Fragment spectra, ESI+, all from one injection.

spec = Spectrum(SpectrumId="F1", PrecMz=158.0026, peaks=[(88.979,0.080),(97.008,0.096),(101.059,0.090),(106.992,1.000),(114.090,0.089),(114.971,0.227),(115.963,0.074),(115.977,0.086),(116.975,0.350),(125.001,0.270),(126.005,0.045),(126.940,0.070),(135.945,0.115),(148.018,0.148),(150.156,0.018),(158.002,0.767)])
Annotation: Likely inorganic or metal-containing ion. A better scan would help confirm this. (p = 0.78). Elutes at 4.3 min.

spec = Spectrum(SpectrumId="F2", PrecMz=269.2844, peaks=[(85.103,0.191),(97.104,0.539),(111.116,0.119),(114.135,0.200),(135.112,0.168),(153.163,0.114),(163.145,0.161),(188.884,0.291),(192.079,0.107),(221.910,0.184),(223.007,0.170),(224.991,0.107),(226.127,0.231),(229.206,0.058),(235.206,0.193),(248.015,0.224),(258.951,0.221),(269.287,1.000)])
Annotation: No formula scored well. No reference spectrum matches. Elutes at 4.3 min.

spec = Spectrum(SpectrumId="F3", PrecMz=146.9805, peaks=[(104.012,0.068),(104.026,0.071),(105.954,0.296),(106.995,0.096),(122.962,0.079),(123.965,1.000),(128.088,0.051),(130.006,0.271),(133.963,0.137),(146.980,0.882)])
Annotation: Likely inorganic or metal-containing ion. (p = 0.80). Elutes at 4.3 min.

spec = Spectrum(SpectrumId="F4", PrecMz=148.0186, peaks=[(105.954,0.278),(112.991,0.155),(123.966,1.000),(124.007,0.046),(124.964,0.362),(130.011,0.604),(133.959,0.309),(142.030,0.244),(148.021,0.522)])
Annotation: Likely inorganic or metal-containing ion. (p = 0.80). Elutes at 4.3 min.

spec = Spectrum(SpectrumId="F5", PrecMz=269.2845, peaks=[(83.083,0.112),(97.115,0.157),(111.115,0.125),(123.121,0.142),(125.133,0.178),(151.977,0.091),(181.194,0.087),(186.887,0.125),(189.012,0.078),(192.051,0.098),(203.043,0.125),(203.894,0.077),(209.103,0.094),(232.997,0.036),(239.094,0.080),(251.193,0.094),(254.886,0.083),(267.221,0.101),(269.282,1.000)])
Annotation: Tentatively the lipid FOH 18:1 (C18H36O, [M+H]+). Elutes at 4.3 min.

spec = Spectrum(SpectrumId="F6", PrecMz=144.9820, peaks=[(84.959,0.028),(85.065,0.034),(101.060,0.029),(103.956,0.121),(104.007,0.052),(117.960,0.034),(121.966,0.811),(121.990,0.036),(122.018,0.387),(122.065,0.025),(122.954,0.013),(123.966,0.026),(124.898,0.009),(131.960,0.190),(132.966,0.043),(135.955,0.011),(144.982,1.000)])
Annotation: Likely inorganic or metal-containing ion. (p = 0.80). Elutes at 4.3 min.

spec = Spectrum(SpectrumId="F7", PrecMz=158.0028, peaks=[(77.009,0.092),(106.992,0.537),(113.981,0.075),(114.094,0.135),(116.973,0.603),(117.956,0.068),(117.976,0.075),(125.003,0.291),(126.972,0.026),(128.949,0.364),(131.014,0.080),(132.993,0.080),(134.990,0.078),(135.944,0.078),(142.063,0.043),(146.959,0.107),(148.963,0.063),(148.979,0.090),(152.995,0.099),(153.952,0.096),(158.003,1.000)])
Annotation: Likely inorganic or metal-containing ion. A better scan would help confirm this. (p = 0.78). Elutes at 4.4 min.

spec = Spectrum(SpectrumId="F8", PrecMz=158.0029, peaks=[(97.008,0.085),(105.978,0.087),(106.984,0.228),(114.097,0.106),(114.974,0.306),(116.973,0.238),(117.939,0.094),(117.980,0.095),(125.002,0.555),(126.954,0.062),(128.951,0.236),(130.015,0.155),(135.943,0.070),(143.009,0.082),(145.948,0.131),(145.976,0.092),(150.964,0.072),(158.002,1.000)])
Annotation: Likely inorganic or metal-containing ion. A better scan would help confirm this. (p = 0.67). Elutes at 4.4 min.

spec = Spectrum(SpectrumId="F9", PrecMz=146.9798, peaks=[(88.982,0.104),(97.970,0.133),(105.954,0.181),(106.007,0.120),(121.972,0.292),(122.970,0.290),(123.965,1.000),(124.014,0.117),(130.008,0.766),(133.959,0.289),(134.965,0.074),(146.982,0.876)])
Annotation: Likely inorganic or metal-containing ion. (p = 0.80). Elutes at 4.4 min.

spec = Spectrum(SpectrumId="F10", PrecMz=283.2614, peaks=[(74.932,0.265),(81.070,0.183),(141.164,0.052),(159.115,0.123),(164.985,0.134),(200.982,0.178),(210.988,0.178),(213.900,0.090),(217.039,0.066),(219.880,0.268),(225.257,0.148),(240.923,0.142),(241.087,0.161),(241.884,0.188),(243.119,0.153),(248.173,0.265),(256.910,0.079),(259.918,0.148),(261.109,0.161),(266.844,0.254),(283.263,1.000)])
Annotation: Composition C18H35O2+; not identified further. A better scan would help confirm this. Some main peaks are unassigned, so the spectrum may be mixed. Elutes at 4.4 min.

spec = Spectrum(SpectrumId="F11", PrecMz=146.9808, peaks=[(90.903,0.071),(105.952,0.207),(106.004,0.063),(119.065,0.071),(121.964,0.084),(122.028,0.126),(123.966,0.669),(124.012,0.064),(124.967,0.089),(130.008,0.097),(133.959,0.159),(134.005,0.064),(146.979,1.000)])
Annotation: Likely inorganic or metal-containing ion. (p = 0.80). Elutes at 4.4 min.

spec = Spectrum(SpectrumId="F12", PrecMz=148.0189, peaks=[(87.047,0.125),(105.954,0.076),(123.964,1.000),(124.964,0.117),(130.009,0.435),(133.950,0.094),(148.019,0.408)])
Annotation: Likely inorganic or metal-containing ion. (p = 0.80). Elutes at 4.4 min.

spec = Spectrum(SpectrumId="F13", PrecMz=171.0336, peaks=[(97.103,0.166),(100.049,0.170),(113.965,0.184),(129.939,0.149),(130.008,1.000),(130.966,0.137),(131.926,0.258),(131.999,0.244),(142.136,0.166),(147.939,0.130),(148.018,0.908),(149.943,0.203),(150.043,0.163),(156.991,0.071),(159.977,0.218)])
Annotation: Best ion formula, uncertain: C5H7N4OS+. Another ion of the same compound would help confirm this. Some main peaks are unassigned, so the spectrum may be mixed. Elutes at 4.4 min.

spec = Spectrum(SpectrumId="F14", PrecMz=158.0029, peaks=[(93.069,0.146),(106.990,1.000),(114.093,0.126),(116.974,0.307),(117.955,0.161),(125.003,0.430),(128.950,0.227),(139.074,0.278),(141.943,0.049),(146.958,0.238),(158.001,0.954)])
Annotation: Likely inorganic or metal-containing ion. A better scan would help confirm this. (p = 0.72). Elutes at 4.4 min.

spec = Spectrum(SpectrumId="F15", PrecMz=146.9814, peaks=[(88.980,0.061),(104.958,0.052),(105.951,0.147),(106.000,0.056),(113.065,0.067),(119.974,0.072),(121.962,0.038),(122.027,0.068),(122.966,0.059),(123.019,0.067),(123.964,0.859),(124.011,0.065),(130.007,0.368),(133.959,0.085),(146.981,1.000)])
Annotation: Likely inorganic or metal-containing ion. (p = 0.80). Elutes at 4.4 min.

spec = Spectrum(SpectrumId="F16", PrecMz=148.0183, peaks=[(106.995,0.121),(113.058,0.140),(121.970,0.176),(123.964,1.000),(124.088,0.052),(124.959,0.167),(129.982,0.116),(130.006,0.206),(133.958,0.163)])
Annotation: Likely inorganic or metal-containing ion. (p = 0.80). Elutes at 4.4 min.

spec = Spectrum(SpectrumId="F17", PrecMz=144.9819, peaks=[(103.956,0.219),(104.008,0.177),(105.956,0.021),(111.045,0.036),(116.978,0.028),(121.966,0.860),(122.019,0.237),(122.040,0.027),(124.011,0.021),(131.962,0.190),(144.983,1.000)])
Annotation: Likely inorganic or metal-containing ion. (p = 0.80). Elutes at 4.4 min.

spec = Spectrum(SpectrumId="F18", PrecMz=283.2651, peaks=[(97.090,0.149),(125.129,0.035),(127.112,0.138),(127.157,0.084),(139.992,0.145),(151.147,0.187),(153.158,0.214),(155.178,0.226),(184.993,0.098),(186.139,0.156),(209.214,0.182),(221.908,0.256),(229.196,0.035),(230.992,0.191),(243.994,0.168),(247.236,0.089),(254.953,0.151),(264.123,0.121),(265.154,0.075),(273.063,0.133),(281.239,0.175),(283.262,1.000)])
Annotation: Composition C18H35O2+; not identified further. A better scan would help confirm this. Some main peaks are unassigned, so the spectrum may be mixed. Elutes at 4.4 min.

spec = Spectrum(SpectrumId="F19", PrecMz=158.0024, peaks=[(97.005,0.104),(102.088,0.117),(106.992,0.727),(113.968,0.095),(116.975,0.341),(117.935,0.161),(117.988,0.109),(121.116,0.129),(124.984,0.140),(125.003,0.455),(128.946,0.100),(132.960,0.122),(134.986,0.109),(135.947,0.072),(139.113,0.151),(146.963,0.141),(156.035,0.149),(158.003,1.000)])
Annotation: Likely inorganic or metal-containing ion. A better scan would help confirm this. (p = 0.75). Elutes at 4.4 min.

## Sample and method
MS platform: maXis
Run details: run type: blank; method: C18 reverse phase, ESI positive, maXis
Data set: Children Saliva
